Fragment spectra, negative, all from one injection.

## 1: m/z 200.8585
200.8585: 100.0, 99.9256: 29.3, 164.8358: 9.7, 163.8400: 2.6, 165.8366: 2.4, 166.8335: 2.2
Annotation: Reads as inorganic or metal-containing ion. Estimated probability 0.80. Eluted at 354 s. Collision energy 30.

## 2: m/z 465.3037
269.2477: 100.0 [C17H33O2-], 196.0376: 10.6, 270.2514: 3.4, 96.9600: 2.6, 465.3036: 2.3 [precursor], 214.0484: 2.1
Annotation: [M-H]- of C27H46O4S; a weak lead is cholesterol sulfate, CC(C)CCCC(C)C1CCC2C3CC=C4CC(OS(=O)(=O)O)CCC4(C)C3CCC12C or something close to it. Estimated probability 0.66. Eluted at 354 s. Collision energy 30.

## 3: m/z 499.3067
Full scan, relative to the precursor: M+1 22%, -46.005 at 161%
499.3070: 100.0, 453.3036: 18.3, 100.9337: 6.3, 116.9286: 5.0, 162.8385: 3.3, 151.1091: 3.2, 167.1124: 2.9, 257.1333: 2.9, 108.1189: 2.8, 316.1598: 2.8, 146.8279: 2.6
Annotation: Tentative composition C30H43O6-. This scan alone may not settle the call. Eluted at 354 s. Collision energy 30.

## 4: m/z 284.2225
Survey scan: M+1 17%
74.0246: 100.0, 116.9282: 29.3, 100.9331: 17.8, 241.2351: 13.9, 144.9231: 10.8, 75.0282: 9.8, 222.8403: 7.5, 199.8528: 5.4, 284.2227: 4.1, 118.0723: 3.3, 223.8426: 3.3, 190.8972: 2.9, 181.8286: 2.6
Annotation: Candidate ion formulas, none certain: C16H30NO3- (score 0.25, explains 24%). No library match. Eluted at 354 s. Collision energy 30.

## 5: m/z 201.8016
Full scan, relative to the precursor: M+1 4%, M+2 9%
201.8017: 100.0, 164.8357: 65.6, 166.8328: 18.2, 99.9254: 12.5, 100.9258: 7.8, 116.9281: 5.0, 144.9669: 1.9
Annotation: Reads as inorganic or metal-containing ion. Estimated probability 0.80. Eluted at 355 s. Collision energy 30.

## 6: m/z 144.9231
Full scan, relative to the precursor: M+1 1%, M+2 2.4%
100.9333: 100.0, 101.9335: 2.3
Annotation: Reads as inorganic or metal-containing ion. This scan alone may not settle the call. Estimated probability 0.78. Eluted at 355 s. Collision energy 30.

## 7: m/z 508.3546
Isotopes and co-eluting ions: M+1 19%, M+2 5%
508.3557: 100.0 [precursor], 140.0115: 67.6 [C2H7NO4P-], 78.9589: 12.4 [O3P-], 462.3669: 9.5, 96.9602: 3.0, 116.9289: 3.0, 281.2485: 2.5, 283.2639: 1.9, 100.9332: 1.7
Annotation: Tentatively CC(C)CCCC(C)C1CCC2C3CC=C4CC(OP(=O)(O)OCCN)CCC4(C)C3CCC12C (C29H52NO4P, [M-H]-). Estimated probability 0.55. Eluted at 355 s. Collision energy 30.
Structure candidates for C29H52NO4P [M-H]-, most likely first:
  CC(C)CCCC(C)C1CCC2C3CC=C4CC(OP(=O)(O)OCCN)CCC4(C)C3CCC12C 55%
  something else 45%

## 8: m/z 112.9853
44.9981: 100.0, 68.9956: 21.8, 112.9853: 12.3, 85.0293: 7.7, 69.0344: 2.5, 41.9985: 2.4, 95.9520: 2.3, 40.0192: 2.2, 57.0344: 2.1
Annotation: Composition C2F3O2-; not identified further. Much of the strong signal is not assigned to this ion. Eluted at 355 s. Collision energy 30.

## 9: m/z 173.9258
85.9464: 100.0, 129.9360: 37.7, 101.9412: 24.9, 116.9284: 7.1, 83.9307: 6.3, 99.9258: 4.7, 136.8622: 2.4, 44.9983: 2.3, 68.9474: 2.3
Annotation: Reads as inorganic or metal-containing ion. Estimated probability 0.80. Eluted at 356 s. Collision energy 30.

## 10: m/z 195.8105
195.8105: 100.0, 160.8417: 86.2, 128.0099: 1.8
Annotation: Reads as inorganic or metal-containing ion. This scan alone may not settle the call. Estimated probability 0.71. Eluted at 356 s. Collision energy 30.

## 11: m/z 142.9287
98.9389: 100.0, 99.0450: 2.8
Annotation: Reads as inorganic or metal-containing ion. Estimated probability 0.80. Eluted at 356 s. Collision energy 30.

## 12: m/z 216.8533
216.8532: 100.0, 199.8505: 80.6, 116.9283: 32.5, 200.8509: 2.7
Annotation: Reads as inorganic or metal-containing ion. Estimated probability 0.80. Eluted at 356 s. Collision energy 30.

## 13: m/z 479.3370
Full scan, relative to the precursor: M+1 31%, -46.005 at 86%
433.3313: 100.0 [C27H45O4-], 282.2508: 27.8, 255.2324: 24.2 [C16H31O2-], 283.2632: 14.7 [C18H35O2-], 96.9600: 10.1, 281.2484: 9.1 [C18H33O2-], 434.3337: 7.3, 152.9958: 4.8, 433.2563: 4.3, 162.8391: 3.0, 166.8143: 2.6, 116.9285: 2.6, 224.0678: 2.4, 317.2838: 2.3
Annotation: Tentative composition C28H47O6-. Estimated probability 0.83. Eluted at 356 s. Collision energy 30.

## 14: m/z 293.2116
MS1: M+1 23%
59.0137: 100.0 [C2H3O2-], 236.1048: 39.9, 293.2130: 37.4 [precursor], 221.1537: 31.4 [C14H21O2-], 220.1454: 10.0 [C14H20O2-•], 96.9601: 9.1, 100.9331: 4.7
Annotation: Likely formula C18H30O3 ([M-H]-, ion C18H29O3-). Estimated probability 0.85. Eluted at 356 s. Collision energy 30.

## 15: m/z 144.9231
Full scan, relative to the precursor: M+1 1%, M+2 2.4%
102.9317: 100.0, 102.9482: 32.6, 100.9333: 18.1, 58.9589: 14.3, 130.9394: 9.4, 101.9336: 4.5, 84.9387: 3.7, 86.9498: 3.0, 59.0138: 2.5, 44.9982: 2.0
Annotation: Reads as inorganic or metal-containing ion. Estimated probability 0.80. Eluted at 357 s. Collision energy 30.

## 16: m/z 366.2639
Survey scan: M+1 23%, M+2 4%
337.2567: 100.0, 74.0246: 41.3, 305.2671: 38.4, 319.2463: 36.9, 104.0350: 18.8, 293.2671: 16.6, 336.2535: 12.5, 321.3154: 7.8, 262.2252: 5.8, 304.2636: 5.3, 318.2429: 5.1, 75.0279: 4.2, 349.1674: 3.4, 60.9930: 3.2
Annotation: Composition C21H36NO4-; not identified further. Much of the strong signal is not assigned to this ion. Eluted at 357 s. Collision energy 30.

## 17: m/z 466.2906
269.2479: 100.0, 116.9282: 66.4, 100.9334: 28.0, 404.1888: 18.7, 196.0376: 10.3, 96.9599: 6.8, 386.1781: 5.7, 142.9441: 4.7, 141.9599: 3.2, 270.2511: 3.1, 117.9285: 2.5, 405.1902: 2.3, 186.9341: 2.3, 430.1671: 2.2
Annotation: Likely formula C22H46NO7P ([M-H]-, ion C22H45NO7P-). The spectrum may be mixed. Eluted at 357 s. Collision energy 30.

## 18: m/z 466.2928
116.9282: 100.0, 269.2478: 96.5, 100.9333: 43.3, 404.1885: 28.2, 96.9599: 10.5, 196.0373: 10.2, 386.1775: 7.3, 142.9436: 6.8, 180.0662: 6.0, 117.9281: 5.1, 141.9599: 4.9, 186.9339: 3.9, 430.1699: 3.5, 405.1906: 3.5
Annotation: Tentative composition C22H45NO7P-. The spectrum may be mixed. Eluted at 358 s. Collision energy 30.

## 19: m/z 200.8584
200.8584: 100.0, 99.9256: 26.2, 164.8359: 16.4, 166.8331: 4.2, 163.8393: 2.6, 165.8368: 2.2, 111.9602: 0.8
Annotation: Reads as inorganic or metal-containing ion. Estimated probability 0.80. Eluted at 358 s. Collision energy 30.

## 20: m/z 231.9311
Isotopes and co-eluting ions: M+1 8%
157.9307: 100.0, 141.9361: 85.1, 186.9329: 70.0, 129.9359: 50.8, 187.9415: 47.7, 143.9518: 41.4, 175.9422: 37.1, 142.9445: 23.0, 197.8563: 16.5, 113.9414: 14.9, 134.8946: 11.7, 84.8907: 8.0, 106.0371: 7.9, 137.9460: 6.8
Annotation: Reads as inorganic or metal-containing ion. Estimated probability 0.80. Eluted at 358 s. Collision energy 30.

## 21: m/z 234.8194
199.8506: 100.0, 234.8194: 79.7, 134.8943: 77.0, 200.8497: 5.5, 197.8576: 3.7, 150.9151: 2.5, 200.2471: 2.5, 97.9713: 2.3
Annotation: Reads as inorganic or metal-containing ion. Estimated probability 0.80. Eluted at 358 s. Collision energy 30.

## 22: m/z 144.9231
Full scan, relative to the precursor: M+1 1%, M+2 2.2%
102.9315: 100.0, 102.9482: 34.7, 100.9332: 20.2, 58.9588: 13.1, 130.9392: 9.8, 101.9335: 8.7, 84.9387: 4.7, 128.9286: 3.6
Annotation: Reads as inorganic or metal-containing ion. Estimated probability 0.80. Eluted at 359 s. Collision energy 30.

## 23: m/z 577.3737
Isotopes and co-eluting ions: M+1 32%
577.3730: 100.0 [precursor], 75.0085: 3.4 [C2H3O3-], 509.3609: 2.2, 113.0239: 2.0 [C5H5O3-], 85.0294: 1.6 [C4H5O2-], 100.9335: 1.5, 559.3636: 1.2 [C33H51O7-], 116.9283: 1.1, 140.0115: 0.8 [C6H4O4-•], 297.2428: 0.8 [C18H33O3-], 279.2333: 0.7 [C18H31O2-], 157.0145: 0.7 [C6H5O5-], 160.8424: 0.6, 281.2465: 0.5
Annotation: Likely formula C33H54O8 ([M-H]-, ion C33H53O8-). Estimated probability 0.88. Eluted at 360 s. Collision energy 30.
Structure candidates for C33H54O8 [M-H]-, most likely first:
  CC(C)CC(=O)CC(C)C1CCC2C3CCC4CC(OC5OC(C(=O)O)C(O)C(O)C5O)CCC4(C)C3CCC12C 5%
  CC(CCCC(C)(C)O)C1CCC2C3CC=C4CC(OC5OC(C(=O)O)C(O)C(O)C5O)CCC4(C)C3CCC12C (in silico) 5%
  something else 90%

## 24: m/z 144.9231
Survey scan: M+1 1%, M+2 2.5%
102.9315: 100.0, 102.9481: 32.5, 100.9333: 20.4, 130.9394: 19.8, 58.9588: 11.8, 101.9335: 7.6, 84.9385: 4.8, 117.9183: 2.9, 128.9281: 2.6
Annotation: Reads as inorganic or metal-containing ion. Estimated probability 0.80. Eluted at 361 s. Collision energy 30.

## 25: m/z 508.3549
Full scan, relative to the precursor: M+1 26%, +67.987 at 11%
508.3562: 100.0 [precursor], 140.0115: 65.3 [C2H7NO4P-], 78.9589: 13.4 [O3P-], 462.3663: 3.4, 125.8731: 2.7, 281.2482: 1.9, 283.2639: 1.8, 116.9282: 1.5, 311.2960: 1.3
Annotation: Tentatively CC(C)CCCC(C)C1CCC2C3CC=C4CC(OP(=O)(O)OCCN)CCC4(C)C3CCC12C (C29H52NO4P, [M-H]-). Estimated probability 0.56. Eluted at 362 s. Collision energy 30.
Structure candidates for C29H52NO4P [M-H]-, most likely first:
  CC(C)CCCC(C)C1CCC2C3CC=C4CC(OP(=O)(O)OCCN)CCC4(C)C3CCC12C 56%
  something else 44%

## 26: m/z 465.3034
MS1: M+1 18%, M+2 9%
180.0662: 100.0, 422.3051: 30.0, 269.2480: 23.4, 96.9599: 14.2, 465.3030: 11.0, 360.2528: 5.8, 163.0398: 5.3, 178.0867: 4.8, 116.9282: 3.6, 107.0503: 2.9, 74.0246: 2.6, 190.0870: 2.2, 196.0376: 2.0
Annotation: Composition C27H45O4S-; not identified further. This scan alone may not settle the call. Much of the strong signal is not assigned to this ion. Eluted at 362 s. Collision energy 30.

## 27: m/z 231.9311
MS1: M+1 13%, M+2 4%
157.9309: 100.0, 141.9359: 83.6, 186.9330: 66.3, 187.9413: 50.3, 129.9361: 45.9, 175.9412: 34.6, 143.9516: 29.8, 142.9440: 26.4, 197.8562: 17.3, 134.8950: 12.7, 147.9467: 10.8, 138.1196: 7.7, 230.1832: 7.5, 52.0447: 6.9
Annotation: Reads as inorganic or metal-containing ion. Estimated probability 0.80. Eluted at 363 s. Collision energy 30.

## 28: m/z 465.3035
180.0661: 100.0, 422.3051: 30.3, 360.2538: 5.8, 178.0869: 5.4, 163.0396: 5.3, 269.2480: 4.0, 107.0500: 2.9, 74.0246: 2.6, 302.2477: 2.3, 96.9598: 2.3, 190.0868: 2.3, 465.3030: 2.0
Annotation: Composition C27H45O4S-; not identified further. This scan alone may not settle the call. Much of the strong signal is not assigned to this ion. Eluted at 363 s. Collision energy 30.

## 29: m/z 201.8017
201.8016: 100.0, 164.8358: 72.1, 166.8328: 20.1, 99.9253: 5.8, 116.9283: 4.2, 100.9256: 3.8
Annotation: Reads as inorganic or metal-containing ion. Estimated probability 0.80. Eluted at 363 s. Collision energy 30.

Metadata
Organism: Mus musculus
MS platform: Thermo Orbitrap Exploris 120
Study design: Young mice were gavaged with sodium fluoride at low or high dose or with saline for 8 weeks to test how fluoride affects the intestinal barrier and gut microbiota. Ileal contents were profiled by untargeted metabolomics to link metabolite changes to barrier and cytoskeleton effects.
Sample: material: ileal contents; dose: 12 mg/kg; strain: C57BL/6J; time: 8 weeks; extract: 80% methanol-water; treatment: sodium fluoride (gavage)
Dataset: High fluoride exposure disrupts the intestinal microbiota and induces intestinal barrier damage
